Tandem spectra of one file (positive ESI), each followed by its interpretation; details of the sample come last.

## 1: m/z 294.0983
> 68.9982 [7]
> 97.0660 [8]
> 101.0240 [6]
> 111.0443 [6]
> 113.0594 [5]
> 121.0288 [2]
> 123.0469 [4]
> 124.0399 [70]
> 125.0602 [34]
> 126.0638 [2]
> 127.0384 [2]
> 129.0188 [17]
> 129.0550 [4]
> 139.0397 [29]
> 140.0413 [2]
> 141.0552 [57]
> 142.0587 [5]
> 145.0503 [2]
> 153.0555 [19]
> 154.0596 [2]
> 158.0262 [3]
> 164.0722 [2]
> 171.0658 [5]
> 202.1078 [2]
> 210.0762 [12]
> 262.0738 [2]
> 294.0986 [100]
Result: Ranked ion formulas (unconfirmed): C14H16NO6+ (83% of fragment height). If right, neutral C14H15NO6, [M+H]+. Under C14H16NO6+: assigned ions: 210.0762 C10H12NO4+, 171.0658 C8H11O4+, 153.0555 C8H9O3+, 141.0552 C7H9O3+, 139.0397 C7H7O3+, 129.0550 C6H9O3+, 129.0188 C5H5O4+, 125.0602 C7H9O2+, 124.0399 C6H6NO2+, 113.0594 C6H9O2+, 111.0443 C6H7O2+, 101.0240 C4H5O3+, 97.0660 C6H9O+, 68.9982 C3HO2+. It comes off at 14 s.

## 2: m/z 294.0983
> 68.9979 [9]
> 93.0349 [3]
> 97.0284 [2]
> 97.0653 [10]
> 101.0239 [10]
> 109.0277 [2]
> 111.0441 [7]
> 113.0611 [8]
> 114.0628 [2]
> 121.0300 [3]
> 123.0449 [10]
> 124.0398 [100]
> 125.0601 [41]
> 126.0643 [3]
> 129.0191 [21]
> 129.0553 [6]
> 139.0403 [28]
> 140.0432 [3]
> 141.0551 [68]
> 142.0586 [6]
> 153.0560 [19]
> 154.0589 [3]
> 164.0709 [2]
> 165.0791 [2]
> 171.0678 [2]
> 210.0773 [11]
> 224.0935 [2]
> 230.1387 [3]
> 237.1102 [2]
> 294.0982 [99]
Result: Ranked ion formulas (unconfirmed): C14H16NO6+ (81% of fragment height). If right, neutral C14H15NO6, [M+H]+. Under C14H16NO6+: assigned ions: 210.0773 C10H12NO4+, 153.0560 C8H9O3+, 141.0551 C7H9O3+, 139.0403 C7H7O3+, 129.0553 C6H9O3+, 129.0191 C5H5O4+, 125.0601 C7H9O2+, 124.0398 C6H6NO2+, 113.0611 C6H9O2+, 111.0441 C6H7O2+, 101.0239 C4H5O3+, 97.0653 C6H9O+, 68.9979 C3HO2+. It comes off at 22 s.

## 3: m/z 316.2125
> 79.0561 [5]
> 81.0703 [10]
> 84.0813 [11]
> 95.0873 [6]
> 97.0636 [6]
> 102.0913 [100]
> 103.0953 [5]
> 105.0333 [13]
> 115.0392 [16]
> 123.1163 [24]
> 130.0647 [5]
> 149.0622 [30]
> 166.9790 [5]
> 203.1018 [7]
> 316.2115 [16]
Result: C16H30NO5+; most likely C16H29NO5 as [M+H]+. No structure assigned. A better scan would help confirm this. (p = 0.85). It comes off at 131 s.
Peaks: 81.0703: C6H9+; 84.0813: C5H10N+; 102.0913: C5H12NO+; 105.0333: C7H5O+; 115.0392: C5H7O3+; 316.2115: C16H30NO5+ (precursor)
Candidates for C16H29NO5 [M+H]+, with the chance of each: COC(=O)CCC(=O)OCCN1C(C)(C)CC(O)CC1(C)C, p=0.09; CC1(C)CC(OC(=O)CCCC(=O)O)CC(C)(C)N1CCO (in silico), p=0.03; other, p=0.88

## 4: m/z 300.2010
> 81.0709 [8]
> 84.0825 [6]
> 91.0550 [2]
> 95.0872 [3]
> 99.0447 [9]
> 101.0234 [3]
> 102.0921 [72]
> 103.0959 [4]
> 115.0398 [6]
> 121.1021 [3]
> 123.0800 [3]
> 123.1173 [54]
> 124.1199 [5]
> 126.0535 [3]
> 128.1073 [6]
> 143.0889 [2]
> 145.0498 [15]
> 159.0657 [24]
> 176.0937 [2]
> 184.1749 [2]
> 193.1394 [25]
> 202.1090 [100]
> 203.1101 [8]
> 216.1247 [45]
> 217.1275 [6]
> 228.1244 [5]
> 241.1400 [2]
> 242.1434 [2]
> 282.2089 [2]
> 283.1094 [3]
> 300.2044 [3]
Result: Likely magnesium adduct ion: MgC12H31NO4Na+. (p = 0.56). It comes off at 158 s.

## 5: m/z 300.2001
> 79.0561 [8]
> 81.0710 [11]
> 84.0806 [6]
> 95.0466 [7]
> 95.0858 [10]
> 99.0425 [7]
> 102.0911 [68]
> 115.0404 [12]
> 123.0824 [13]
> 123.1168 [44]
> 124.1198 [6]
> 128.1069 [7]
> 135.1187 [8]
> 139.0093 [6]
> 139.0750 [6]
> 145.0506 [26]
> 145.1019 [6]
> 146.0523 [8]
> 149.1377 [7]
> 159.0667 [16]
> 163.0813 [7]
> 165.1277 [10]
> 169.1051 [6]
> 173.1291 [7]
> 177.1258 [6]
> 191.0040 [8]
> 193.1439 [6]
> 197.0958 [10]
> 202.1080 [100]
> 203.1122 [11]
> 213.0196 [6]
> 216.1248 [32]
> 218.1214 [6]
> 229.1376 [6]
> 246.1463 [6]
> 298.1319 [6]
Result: Likely magnesium adduct ion: MgC12H31NO4Na+. (p = 0.56). It comes off at 160 s.

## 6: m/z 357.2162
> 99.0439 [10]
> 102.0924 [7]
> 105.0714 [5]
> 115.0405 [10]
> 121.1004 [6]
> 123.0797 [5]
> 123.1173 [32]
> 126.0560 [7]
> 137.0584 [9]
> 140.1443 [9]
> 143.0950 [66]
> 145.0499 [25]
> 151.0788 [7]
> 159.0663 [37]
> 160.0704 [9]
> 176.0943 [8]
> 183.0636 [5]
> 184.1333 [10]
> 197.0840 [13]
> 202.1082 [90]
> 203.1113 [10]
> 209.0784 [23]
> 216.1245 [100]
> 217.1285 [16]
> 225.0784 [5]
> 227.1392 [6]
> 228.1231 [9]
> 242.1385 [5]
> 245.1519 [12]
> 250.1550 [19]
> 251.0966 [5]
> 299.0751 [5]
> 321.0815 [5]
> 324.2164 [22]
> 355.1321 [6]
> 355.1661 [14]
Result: Likely magnesium adduct ion: MgC17H34N2O2Cl+. (p = 0.51). It comes off at 178 s.

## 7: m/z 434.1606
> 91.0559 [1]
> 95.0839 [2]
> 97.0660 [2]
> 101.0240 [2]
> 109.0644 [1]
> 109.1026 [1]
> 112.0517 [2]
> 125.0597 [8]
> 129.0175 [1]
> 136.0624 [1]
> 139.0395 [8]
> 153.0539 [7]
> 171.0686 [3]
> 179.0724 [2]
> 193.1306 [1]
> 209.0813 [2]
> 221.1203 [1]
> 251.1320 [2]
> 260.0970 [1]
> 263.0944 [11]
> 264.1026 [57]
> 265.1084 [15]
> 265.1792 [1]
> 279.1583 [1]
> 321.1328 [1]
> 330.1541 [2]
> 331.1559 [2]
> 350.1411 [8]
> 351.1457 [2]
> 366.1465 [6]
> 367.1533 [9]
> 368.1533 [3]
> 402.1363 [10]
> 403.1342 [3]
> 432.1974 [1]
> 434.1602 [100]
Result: Precursor loses CH4O to 402.1363. Ranked ion formulas (unconfirmed): C17H28N3O8S+ (90% of fragment height). It comes off at 185 s.

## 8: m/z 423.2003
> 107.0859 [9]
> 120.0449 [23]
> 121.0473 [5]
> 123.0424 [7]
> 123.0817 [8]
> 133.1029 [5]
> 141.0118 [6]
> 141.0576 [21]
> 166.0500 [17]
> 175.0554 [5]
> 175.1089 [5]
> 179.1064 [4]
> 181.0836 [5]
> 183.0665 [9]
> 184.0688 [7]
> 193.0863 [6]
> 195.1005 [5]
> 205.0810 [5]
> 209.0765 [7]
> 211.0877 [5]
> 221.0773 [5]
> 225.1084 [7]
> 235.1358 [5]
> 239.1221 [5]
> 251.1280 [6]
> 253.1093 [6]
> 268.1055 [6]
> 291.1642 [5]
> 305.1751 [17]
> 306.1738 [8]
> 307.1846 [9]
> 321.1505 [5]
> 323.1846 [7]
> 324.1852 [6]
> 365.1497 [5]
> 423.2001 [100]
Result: Composition C20H32NaO8+; not identified further. Another ion of the same compound would help confirm this. It comes off at 207 s.

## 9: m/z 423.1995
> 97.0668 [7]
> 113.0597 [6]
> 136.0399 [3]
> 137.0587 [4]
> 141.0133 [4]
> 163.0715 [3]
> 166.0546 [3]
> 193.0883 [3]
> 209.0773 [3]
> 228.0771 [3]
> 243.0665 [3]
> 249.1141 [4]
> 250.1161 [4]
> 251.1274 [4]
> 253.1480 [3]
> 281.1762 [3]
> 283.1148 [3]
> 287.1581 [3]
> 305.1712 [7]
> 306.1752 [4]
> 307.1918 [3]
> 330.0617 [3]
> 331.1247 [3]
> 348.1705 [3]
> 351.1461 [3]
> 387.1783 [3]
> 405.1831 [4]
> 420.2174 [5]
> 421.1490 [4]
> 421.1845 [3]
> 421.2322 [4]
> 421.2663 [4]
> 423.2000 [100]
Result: Tentative composition C20H32NaO8+. It comes off at 211 s.

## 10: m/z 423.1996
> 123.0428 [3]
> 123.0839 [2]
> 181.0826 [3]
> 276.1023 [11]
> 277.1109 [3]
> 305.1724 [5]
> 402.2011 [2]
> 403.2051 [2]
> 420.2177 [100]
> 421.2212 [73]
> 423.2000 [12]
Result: Composition C20H32NaO8+; not identified further. Another ion of the same compound would help confirm this. Some main peaks are unassigned, so the spectrum may be mixed. It comes off at 213 s.

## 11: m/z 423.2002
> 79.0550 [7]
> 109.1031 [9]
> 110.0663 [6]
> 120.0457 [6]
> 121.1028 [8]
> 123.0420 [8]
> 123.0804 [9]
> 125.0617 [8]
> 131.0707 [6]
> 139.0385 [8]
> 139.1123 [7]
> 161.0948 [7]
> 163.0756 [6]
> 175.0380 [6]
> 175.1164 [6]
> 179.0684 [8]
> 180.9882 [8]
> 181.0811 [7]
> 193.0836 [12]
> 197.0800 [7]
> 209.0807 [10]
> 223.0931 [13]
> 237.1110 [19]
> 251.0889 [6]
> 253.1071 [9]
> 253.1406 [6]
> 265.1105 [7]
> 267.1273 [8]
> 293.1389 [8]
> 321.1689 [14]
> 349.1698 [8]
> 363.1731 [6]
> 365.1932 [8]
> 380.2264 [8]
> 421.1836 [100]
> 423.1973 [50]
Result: Fragments with one fitting formula: 79.0550 C6H7+. It comes off at 219 s.

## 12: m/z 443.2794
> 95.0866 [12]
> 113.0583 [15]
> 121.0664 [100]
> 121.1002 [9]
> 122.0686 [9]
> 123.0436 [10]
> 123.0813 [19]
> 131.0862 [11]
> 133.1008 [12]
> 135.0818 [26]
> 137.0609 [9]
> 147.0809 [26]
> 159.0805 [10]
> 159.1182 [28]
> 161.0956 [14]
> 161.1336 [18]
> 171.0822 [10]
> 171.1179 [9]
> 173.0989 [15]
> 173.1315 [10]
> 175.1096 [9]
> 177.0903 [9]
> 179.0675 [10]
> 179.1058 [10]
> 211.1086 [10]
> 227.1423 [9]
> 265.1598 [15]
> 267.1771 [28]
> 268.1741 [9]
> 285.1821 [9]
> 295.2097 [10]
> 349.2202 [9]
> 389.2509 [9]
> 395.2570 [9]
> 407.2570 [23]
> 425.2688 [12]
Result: C27H39O5+; most likely C27H38O5 as [M+H]+. No structure assigned. (p = 0.76). It comes off at 242 s.
Peaks: 95.0866: C7H11+; 121.0664: C8H9O+; 123.0813: C8H11O+; 131.0862: C10H11+; 135.0818: C9H11O+; 147.0809: C10H11O+; 159.0805: C11H11O+; 159.1182: C12H15+; 161.1336: C12H17+; 171.0822: C12H11O+; 171.1179: C13H15+; 265.1598: C19H21O+; 267.1771: C19H23O+; 389.2509: C27H33O2+ (3 H2O lost)

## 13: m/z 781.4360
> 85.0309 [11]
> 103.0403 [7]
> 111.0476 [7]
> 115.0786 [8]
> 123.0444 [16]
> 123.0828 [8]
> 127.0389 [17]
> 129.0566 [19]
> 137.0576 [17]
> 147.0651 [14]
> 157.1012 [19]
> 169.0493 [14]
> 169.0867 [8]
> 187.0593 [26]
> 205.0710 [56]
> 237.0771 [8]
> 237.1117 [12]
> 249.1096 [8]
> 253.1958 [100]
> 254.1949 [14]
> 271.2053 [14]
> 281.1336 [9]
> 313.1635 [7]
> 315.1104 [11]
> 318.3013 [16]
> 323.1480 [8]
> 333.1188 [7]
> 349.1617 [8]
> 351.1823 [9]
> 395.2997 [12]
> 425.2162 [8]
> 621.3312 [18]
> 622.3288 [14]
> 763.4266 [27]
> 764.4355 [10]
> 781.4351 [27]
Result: C41H65O14+; most likely C41H64O14 as [M+H]+. No structure assigned. A better scan would help confirm this. (p = 0.78). It comes off at 268 s.
Peaks: 103.0403: C4H7O3+; 127.0389: C6H7O3+; 147.0651: C6H11O4+; 157.1012: C12H13+; 169.0867: C9H13O3+; 205.0710: C8H13O6+; 237.0771: C12H13O5+; 253.1958: C19H25+; 281.1336: C22H17+; 315.1104: C14H19O8+; 333.1188: C14H21O9+; 349.1617: C26H21O+; 351.1823: C19H27O6+; 621.3312: C33H49O11+; 781.4351: C41H65O14+ (precursor)

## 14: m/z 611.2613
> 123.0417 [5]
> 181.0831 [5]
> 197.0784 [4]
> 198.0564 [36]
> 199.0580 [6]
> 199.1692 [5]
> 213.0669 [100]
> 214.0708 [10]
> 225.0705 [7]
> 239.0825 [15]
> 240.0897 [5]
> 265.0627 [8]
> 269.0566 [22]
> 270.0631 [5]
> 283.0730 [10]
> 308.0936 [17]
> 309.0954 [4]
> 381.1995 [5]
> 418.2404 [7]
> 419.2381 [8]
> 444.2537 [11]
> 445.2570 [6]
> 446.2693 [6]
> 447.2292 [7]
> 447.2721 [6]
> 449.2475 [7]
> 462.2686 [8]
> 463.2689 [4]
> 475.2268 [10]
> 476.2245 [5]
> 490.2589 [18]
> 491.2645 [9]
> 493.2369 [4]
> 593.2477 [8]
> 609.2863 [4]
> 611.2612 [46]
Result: Ranked ion formulas (unconfirmed): C32H39N2O10+ (92% of fragment height). If right, neutral C32H38N2O10, [M+H]+. Under C32H39N2O10+: fragments: 493.2369 C28H33N2O6+, 475.2268 C28H31N2O5+, 462.2686 C29H36NO4+, 449.2475 C27H33N2O4+, 447.2292 C27H31N2O4+, 419.2381 C31H31O+, 418.2404 C27H32NO3+, 381.1995 C26H25N2O+, 308.0936 C18H14NO4+, 283.0730 C15H11N2O4+, 270.0631 C11H12NO7+, 269.0566 C14H9N2O4+, 265.0627 C15H9N2O3+, 239.0825 C14H11N2O2+, 213.0669 C12H9N2O2+, 198.0564 C12H8NO2+, 197.0784 C5H13N2O6+, 181.0831 C5H13N2O5+. It comes off at 280 s.

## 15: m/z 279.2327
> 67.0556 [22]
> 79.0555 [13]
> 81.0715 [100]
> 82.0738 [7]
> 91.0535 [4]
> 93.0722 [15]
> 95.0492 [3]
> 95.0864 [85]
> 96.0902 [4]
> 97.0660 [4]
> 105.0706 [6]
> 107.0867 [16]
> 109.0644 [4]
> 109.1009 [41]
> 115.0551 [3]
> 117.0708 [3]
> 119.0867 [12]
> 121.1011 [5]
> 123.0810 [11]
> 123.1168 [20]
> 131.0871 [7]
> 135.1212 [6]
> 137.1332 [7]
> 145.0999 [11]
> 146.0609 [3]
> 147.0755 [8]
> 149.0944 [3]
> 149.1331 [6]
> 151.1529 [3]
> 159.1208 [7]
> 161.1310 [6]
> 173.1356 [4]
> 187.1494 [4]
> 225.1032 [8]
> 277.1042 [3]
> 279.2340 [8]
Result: Composition C18H31O2+; not identified further. A better scan would help confirm this. (p = 0.98). It comes off at 297 s.
Peaks: 67.0556: C5H7+; 79.0555: C6H7+; 95.0864: C7H11+; 105.0706: C8H9+; 107.0867: C8H11+; 109.1009: C8H13+; 119.0867: C9H11+; 121.1011: C9H13+; 123.0810: C8H11O+; 123.1168: C9H15+; 131.0871: C10H11+; 137.1332: C10H17+; 149.1331: C11H17+; 279.2340: C18H31O2+ (precursor)

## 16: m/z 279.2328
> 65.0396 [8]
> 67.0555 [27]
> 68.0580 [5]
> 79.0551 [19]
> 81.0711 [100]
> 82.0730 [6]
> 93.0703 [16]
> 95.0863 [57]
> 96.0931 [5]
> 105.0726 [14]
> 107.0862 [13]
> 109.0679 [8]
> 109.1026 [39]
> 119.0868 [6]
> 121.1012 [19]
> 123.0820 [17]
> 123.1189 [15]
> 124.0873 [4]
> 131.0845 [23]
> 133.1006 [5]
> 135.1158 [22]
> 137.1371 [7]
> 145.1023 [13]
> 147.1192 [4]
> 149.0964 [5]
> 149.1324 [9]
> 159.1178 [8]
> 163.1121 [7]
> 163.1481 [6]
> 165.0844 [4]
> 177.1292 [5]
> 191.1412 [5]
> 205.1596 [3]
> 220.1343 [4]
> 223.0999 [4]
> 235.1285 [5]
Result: Composition C18H31O2+; not identified further. A better scan would help confirm this. (p = 0.98). It comes off at 304 s.
Peaks: 65.0396: C5H5+; 67.0555: C5H7+; 79.0551: C6H7+; 81.0711: C6H9+; 93.0703: C7H9+; 95.0863: C7H11+; 107.0862: C8H11+; 109.1026: C8H13+; 119.0868: C9H11+; 121.1012: C9H13+; 123.0820: C8H11O+; 145.1023: C11H13+; 149.0964: C10H13O+; 149.1324: C11H17+; 163.1121: C11H15O+; 163.1481: C12H19+; 177.1292: C12H17O+

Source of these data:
Organism or sample type: Plenodomus chelidonii
Mass spectrometer: impact HD
Preparation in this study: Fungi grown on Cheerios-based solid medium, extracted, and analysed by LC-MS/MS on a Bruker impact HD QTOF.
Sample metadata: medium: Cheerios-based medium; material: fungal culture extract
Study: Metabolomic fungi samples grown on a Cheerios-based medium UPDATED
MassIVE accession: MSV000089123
